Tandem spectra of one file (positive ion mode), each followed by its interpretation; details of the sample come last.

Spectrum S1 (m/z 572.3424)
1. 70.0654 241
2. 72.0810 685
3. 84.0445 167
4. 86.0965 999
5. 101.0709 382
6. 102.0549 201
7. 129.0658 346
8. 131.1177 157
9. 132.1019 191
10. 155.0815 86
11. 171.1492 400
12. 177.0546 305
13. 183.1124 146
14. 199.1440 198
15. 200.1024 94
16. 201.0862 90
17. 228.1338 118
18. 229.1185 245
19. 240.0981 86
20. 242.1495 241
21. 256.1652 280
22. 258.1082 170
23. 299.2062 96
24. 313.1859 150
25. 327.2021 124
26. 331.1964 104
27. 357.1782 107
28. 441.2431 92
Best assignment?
Small ions: 102.0549 C4H8NO2+, 101.0709 C4H9N2O+, 86.0965 C5H12N+, 84.0445 C4H6NO+, 72.0810 C4H10N+, 70.0654 C4H8N+. Retention time: 1.8 min.

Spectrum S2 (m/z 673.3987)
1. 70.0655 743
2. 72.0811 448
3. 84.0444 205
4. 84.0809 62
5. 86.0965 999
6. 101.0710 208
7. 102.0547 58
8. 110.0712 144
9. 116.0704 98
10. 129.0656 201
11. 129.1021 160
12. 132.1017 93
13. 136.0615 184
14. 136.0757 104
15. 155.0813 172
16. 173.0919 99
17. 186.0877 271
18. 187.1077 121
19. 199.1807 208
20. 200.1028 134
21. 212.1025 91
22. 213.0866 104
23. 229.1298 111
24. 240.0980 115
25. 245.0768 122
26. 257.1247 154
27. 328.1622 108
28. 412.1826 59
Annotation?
Small ions: 116.0704 C5H10NO2+, 102.0547 C4H8NO2+, 101.0710 C4H9N2O+, 86.0965 C5H12N+, 84.0809 C5H10N+, 84.0444 C4H6NO+, 72.0811 C4H10N+, 70.0655 C4H8N+. Retention time: 1.9 min.

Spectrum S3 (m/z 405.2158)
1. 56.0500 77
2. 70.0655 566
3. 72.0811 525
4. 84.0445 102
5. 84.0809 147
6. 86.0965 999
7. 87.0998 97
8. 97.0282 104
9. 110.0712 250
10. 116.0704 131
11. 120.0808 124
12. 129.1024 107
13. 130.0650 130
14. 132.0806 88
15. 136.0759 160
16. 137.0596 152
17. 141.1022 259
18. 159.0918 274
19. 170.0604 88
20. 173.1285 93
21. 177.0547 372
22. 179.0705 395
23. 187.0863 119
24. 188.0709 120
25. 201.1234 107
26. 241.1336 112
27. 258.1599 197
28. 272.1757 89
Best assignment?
Small ions: 132.0806 C9H10N+, 130.0650 C9H8N+, 116.0704 C5H10NO2+, 86.0965 C5H12N+, 84.0809 C5H10N+, 84.0445 C4H6NO+, 72.0811 C4H10N+, 70.0655 C4H8N+, 56.0500 C3H6N+. Tentative formulas, best first: C25H29N2O3+, score 0.13. Retention time: 1.9 min.

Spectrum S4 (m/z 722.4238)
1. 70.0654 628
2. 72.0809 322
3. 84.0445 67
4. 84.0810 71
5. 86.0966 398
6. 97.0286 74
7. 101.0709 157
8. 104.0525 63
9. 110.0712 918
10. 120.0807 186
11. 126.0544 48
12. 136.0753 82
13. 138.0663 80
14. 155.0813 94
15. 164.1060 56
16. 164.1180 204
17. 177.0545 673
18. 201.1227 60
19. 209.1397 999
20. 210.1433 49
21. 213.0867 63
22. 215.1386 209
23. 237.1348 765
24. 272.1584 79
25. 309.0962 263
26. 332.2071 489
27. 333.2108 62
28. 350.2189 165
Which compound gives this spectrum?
Tentative composition C33H56N9O9+. Retention time: 2.0 min.
Fragment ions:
- m/z 215.1386 C10H19N2O3+
- m/z 201.1227 C9H17N2O3+
- m/z 177.0545 C10H9O3+
- m/z 164.1180 C9H14N3+
- m/z 164.1060 C10H14NO+
- m/z 155.0813 C7H11N2O2+
- m/z 138.0663 C6H8N3O+
- m/z 136.0753 C8H10NO+
- m/z 126.0544 C6H8NO2+
- m/z 110.0712 C5H8N3+
- m/z 101.0709 C4H9N2O+
- m/z 97.0286 C5H5O2+
- m/z 86.0966 C5H12N+
- m/z 84.0810 C5H10N+
- m/z 84.0445 C4H6NO+
- m/z 72.0809 C4H10N+
- m/z 70.0654 C4H8N+

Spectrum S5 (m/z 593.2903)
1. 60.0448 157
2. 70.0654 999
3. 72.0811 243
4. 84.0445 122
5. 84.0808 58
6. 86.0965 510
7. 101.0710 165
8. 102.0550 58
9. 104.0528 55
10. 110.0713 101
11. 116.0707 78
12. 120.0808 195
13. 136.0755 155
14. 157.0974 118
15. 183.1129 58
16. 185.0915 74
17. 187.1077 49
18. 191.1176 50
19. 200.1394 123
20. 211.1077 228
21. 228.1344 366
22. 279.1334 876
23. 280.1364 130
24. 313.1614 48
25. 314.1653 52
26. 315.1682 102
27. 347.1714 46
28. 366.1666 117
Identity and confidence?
Small ions: 116.0707 C5H10NO2+, 102.0550 C4H8NO2+, 101.0710 C4H9N2O+, 86.0965 C5H12N+, 84.0808 C5H10N+, 84.0445 C4H6NO+, 72.0811 C4H10N+, 70.0654 C4H8N+, 60.0448 C2H6NO+. Retention time: 2.1 min.

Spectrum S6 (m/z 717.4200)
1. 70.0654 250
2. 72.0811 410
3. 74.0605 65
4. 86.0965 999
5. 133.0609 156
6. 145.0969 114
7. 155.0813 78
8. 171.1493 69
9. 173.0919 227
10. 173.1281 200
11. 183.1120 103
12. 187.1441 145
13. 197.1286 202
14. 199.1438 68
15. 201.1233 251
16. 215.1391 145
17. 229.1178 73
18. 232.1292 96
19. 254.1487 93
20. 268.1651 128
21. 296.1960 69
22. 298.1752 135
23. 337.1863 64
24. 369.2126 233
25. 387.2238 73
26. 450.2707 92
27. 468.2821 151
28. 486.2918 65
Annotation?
Small ions: 86.0965 C5H12N+, 74.0605 C3H8NO+, 72.0811 C4H10N+, 70.0654 C4H8N+. Retention time: 2.1 min.

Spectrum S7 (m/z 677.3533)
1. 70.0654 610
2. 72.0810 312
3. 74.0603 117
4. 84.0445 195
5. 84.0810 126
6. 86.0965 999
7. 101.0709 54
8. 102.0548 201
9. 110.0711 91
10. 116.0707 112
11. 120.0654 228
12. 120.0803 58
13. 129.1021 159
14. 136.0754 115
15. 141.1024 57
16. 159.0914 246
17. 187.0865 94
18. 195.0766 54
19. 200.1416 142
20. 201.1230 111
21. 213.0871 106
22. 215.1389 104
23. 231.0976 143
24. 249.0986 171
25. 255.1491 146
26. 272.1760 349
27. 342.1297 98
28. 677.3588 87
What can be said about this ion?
Small ions: 159.0914 C10H11N2+, 116.0707 C5H10NO2+, 102.0548 C4H8NO2+, 101.0709 C4H9N2O+, 86.0965 C5H12N+, 84.0810 C5H10N+, 84.0445 C4H6NO+, 74.0603 C3H8NO+, 72.0810 C4H10N+, 70.0654 C4H8N+. Retention time: 2.1 min.

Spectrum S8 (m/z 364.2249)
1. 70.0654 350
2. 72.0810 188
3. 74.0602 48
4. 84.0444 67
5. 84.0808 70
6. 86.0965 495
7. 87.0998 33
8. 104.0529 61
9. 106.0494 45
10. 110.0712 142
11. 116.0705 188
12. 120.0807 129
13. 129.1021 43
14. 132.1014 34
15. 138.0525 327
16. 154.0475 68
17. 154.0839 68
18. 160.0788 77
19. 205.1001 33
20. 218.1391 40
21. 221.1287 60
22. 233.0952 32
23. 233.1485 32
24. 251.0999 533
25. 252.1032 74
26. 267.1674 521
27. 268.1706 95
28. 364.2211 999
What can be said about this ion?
Tentative composition C19H30N3O4+. A better scan would help confirm this. Retention time: 2.1 min.

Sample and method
Organism: Mus musculus
Mass spectrometer: Q Exactive
Strain: C57BL/6N
Material: feces
Method: C18 UHPLC, Q Exactive, positive mode
Title: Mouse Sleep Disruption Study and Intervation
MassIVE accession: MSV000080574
